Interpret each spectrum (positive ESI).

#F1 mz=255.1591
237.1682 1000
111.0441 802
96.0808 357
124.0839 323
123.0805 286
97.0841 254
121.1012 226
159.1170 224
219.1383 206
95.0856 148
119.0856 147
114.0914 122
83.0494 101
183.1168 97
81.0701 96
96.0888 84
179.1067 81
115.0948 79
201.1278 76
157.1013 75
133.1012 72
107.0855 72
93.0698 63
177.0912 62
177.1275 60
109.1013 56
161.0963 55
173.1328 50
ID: Likely formula C14H22O4 ([M+H]+, ion C14H23O4+). Elutes at 430 s.
Peak formulas, by exact mass: 81.0701 C6H9+; 83.0494 C5H7O+; 93.0698 C7H9+; 95.0856 C7H11+; 107.0855 C8H11+; 109.1013 C8H13+; 111.0441 C6H7O2+; 119.0856 C9H11+; 121.1012 C9H13+; 123.0805 C8H11O+; 133.1012 C10H13+; 157.1013 C12H13+ (C2H10O4 lost); 159.1170 C12H15+ (C2H8O4 lost); 161.0963 C11H13O+ (C3H10O3 lost); 173.1328 C13H17+ (CH6O4 lost); 177.0912 C11H13O2+ (C3H10O2 lost); 177.1275 C12H17O+ (C2H6O3 lost); 179.1067 C11H15O2+ (C3H8O2 lost); 183.1168 C14H15+ (H8O4 lost); 201.1278 C14H17O+ (3 H2O lost); 219.1383 C14H19O2+ (2 H2O lost)

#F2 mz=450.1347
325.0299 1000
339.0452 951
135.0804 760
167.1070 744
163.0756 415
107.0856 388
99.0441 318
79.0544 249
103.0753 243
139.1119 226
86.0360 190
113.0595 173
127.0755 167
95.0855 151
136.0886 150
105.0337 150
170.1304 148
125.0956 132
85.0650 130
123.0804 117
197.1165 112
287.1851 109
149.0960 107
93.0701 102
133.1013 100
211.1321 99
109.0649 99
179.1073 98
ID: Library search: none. Candidate ion formulas, none certain: C25H21FNO6+, score 0.14. Low-mass fragments fit 167.1070 C10H15O2+, 149.0960 C10H13O+, 139.1119 C9H15O+, 135.0804 C9H11O+, 133.1013 C10H13+, 127.0755 C7H11O2+, 123.0804 C8H11O+, 113.0595 C6H9O2+, 109.0649 C7H9O+, 107.0856 C8H11+, 103.0753 C5H11O2+, 99.0441 C5H7O2+, 95.0855 C7H11+, 93.0701 C7H9+, 85.0650 C5H9O+, 79.0544 C6H7+. Elutes at 522 s.

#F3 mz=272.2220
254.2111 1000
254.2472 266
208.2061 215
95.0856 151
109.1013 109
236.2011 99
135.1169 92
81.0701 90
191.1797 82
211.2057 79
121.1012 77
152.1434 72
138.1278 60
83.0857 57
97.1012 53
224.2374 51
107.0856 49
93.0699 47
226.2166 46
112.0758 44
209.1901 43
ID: Tentatively Gly-C13:0, CCCCCCCCCCCCC(=O)NCC(=O)O or a related isomer (C15H29NO3, [M+H]+). Elutes at 536 s.
Peak formulas, by exact mass: 81.0701 C6H9+; 83.0857 C6H11+; 93.0699 C7H9+; 95.0856 C7H11+; 97.1012 C7H13+; 107.0856 C8H11+; 109.1013 C8H13+; 112.0758 C6H10NO+; 121.1012 C9H13+; 135.1169 C10H15+; 138.1278 C9H16N+; 152.1434 C10H18N+; 191.1797 C14H23+ (CH7NO3 lost); 208.2061 C14H26N+ (CH2O2 + H2O lost); 209.1901 C14H25O+ (CH5NO2 lost); 211.2057 C14H27O+ (CH3NO2 lost); 226.2166 C14H28NO+ (CH2O2 lost); 236.2011 C15H26NO+ (2 H2O lost); 254.2111 C15H28NO2+ (H2O lost)

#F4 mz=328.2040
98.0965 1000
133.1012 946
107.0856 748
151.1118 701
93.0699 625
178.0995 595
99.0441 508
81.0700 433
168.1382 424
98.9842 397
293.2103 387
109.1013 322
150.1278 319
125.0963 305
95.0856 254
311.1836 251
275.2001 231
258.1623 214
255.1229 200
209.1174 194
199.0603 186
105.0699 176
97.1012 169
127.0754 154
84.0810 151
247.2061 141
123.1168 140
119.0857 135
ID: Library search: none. No confident formula. Low-mass fragments fit 168.1382 C10H18NO+, 151.1118 C10H15O+, 150.1278 C10H16N+, 133.1012 C10H13+, 127.0754 C7H11O2+, 125.0963 C8H13O+, 123.1168 C9H15+, 119.0857 C9H11+, 109.1013 C8H13+, 107.0856 C8H11+, 105.0699 C8H9+, 99.0441 C5H7O2+, 98.0965 C6H12N+, 97.1012 C7H13+, 95.0856 C7H11+, 93.0699 C7H9+, 84.0810 C5H10N+, 81.0700 C6H9+. Elutes at 586 s.

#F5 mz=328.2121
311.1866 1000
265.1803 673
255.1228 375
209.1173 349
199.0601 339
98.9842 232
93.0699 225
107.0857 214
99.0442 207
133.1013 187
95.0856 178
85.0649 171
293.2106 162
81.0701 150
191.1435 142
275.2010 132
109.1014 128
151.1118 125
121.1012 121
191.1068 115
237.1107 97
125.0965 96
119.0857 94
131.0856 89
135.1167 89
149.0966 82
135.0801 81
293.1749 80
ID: Likely formula C17H26O5 ([M+NH4]+, ion C17H30NO5+). Elutes at 590 s.
Peak formulas, by exact mass: 81.0701 C6H9+; 85.0649 C5H9O+; 93.0699 C7H9+; 95.0856 C7H11+; 99.0442 C5H7O2+; 107.0857 C8H11+; 109.1014 C8H13+; 119.0857 C9H11+; 121.1012 C9H13+; 125.0965 C8H13O+; 131.0856 C10H11+; 133.1013 C10H13+; 135.0801 C9H11O+; 135.1167 C10H15+; 149.0966 C10H13O+; 151.1118 C10H15O+; 191.1435 C13H19O+; 199.0601 C9H11O5+; 209.1173 C12H17O3+; 255.1228 C13H19O5+ (C4H11N lost); 265.1803 C16H25O3+ (CH5NO2 lost); 293.1749 C17H25O4+ (H2O + NH3 lost)

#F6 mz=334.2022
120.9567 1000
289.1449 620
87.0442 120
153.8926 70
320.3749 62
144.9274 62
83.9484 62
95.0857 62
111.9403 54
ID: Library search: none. No confident formula. Mass differences fit C2H7N to 289.1449. Low-mass fragments fit 95.0857 C7H11+, 87.0442 C4H7O2+. Elutes at 681 s.

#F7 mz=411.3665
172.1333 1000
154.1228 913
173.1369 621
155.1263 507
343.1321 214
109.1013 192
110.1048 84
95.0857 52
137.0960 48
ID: Likely formula C25H47NO3 ([M+H]+, ion C25H48NO3+). What was isolated is the M+1 isotope of that ion. Elutes at 688 s.

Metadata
Source given for the study: environmental samples
Instrument: Q Exactive
Study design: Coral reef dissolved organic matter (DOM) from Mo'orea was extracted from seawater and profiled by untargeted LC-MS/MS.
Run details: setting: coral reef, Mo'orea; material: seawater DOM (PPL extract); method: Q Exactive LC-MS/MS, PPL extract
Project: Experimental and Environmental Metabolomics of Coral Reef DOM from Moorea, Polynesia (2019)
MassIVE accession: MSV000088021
